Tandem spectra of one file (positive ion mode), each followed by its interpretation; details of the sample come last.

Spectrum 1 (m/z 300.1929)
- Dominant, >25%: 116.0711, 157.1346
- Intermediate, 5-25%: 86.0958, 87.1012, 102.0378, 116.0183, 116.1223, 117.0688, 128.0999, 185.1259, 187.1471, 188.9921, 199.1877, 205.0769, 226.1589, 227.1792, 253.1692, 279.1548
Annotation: Likely formula C14H25N3O4 ([M+H]+, ion C14H26N3O4+). Estimated probability 0.82. tR 1.9 min.
Peaks:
86.0958 = C5H12N+
116.0711 = C5H10NO2+
157.1346 = C8H17N2O+
Chance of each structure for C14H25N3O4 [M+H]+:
Leu-Ala-Pro, CC(C)CC(N)C(=O)NC(C)C(=O)N1CCCC1C(=O)O 0.19
Ile-Ala-Pro, CCC(C)C(N)C(=O)NC(C)C(=O)N1CCCC1C(=O)O 0.16
Ala-Ile-Pro, CCC(C)C(NC(=O)C(C)N)C(=O)N1CCCC1C(=O)O 0.11
Ala-Leu-Pro, CC(C)CC(NC(=O)C(C)N)C(=O)N1CCCC1C(=O)O 0.10
not listed 0.44

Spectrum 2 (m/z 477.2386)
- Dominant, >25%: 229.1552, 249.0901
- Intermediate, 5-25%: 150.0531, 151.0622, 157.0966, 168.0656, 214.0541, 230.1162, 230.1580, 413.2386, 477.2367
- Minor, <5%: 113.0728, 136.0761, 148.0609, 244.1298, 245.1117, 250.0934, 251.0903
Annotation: Likely formula C20H36N4O7S ([M+H]+, ion C20H37N4O7S+). Class: Polypeptides. Estimated probability 0.90. tR 1.8 min.
Peaks:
148.0609 = C5H10NO4+
151.0622 = C6H7N4O+
157.0966 = C7H13N2O2+
168.0656 = C8H10NO3+
214.0541 = C9H12NO3S+
229.1552 = C11H21N2O3+
244.1298 = C10H18N3O4+
413.2386 = C19H33N4O6+ (CH4OS lost)
477.2367 = C20H37N4O7S+ precursor
Chance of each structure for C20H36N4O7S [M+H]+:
CCC(C)C(NC(=O)C1CCCN1C(=O)C(CCS(C)=O)NC(=O)C(N)C(C)O)C(=O)O (in silico) 0.08
CC(C)CC(NC(=O)C1CCCN1C(=O)C(CCS(C)=O)NC(=O)C(N)C(C)O)C(=O)O (in silico) 0.03
not listed 0.89

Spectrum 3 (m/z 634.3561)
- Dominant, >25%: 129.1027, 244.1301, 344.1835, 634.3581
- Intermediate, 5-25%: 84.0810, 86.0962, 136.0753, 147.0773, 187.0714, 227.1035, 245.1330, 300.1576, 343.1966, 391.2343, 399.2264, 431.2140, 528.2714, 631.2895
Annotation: Tentative composition C30H48N7O8+. Estimated probability 0.52. tR 1.8 min.
Peaks:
84.0810 = C5H10N+
86.0962 = C5H12N+
129.1027 = C6H13N2O+
136.0753 = C8H10NO+
147.0773 = C5H11N2O3+
187.0714 = C7H11N2O4+
431.2140 = C18H31N4O8+
528.2714 = C28H38N3O7+
634.3581 = C30H48N7O8+ precursor
Chance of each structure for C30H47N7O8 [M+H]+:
CC(C)C(NC(=O)C(CCCCN)NC(=O)C(N)Cc1ccc(O)cc1)C(=O)N1CCCC1C(=O)NC(CCC(N)=O)C(=O)O (in silico) 0.13
not listed 0.87

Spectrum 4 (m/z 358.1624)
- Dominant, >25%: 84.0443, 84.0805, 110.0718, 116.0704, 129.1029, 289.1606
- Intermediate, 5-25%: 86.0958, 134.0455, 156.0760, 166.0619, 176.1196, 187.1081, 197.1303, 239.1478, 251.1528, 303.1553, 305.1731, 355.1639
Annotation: Tentative composition C15H24N3O7+. A better scan would help confirm this. Estimated probability 0.81. tR 1.8 min.
Peaks:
84.0443 = C4H6NO+
84.0805 = C5H10N+
86.0958 = C5H12N+
110.0718 = C5H8N3+
116.0704 = C5H10NO2+
129.1029 = C6H13N2O+
134.0455 = C4H8NO4+
156.0760 = C6H10N3O2+
166.0619 = C7H8N3O2+
187.1081 = C8H15N2O3+
303.1553 = C13H23N2O6+ (C2HNO lost)

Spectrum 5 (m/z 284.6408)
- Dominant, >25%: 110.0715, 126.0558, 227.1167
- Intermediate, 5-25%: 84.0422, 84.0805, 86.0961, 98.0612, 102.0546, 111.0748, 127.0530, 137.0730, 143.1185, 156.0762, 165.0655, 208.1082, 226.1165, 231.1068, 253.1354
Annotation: Small ions: 84.0805 C5H10N+. No formula scored well. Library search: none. tR 1.8 min.

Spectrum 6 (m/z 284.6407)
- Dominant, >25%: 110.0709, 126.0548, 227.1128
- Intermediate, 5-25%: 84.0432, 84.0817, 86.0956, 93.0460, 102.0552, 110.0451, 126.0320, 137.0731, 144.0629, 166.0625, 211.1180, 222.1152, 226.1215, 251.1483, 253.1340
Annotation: Small ions: 84.0817 C5H10N+. No formula scored well. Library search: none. tR 1.8 min.

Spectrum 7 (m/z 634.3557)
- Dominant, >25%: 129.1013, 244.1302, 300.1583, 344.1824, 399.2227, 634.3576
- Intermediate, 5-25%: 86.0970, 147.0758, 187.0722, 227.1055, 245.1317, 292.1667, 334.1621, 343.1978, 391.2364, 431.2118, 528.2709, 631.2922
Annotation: Tentative composition C30H48N7O8+. Estimated probability 0.52. tR 1.9 min.
Peaks:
86.0970 = C5H12N+
147.0758 = C5H11N2O3+
292.1667 = C15H22N3O3+
343.1978 = C15H27N4O5+
431.2118 = C18H31N4O8+
528.2709 = C28H38N3O7+
634.3576 = C30H48N7O8+ precursor
Chance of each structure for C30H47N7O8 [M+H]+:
CC(C)C(NC(=O)C(CCCCN)NC(=O)C(N)Cc1ccc(O)cc1)C(=O)N1CCCC1C(=O)NC(CCC(N)=O)C(=O)O (in silico) 0.13
not listed 0.87

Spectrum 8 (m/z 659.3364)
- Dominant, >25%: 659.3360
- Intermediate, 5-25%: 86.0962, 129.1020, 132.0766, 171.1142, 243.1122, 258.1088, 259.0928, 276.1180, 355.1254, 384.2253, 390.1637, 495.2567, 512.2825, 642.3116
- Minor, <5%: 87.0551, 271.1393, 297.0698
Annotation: Likely formula C27H46N8O11 ([M+H]+, ion C27H47N8O11+). Class: Polypeptides. A better scan would help confirm this. Estimated probability 0.84. tR 1.8 min.
Peaks:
86.0962 = C5H12N+
87.0551 = C3H7N2O+
129.1020 = C6H13N2O+
132.0766 = C4H10N3O2+
171.1142 = C8H15N2O2+
243.1122 = C14H15N2O2+
390.1637 = C14H24N5O8+
642.3116 = C27H44N7O11+ (NH3 lost)
659.3360 = C27H47N8O11+ precursor

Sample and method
Sample origin: Escherichia coli
Acquired on: maXis 4G
Study design: Bacterial isolates cultured from American Gut bloom samples on a plate were analysed by direct injection of untreated culture supernatant. The design is a survey of isolates with solvent and plate blanks, without a treatment comparison.
Preparation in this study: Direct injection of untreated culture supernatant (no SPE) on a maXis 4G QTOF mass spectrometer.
Sample: setting: American Gut bloom isolates; extract: untreated, no SPE; method: direct injection, maXis 4G; material: culture supernatant
Project: AMG Bloom Attack untreated supernatant
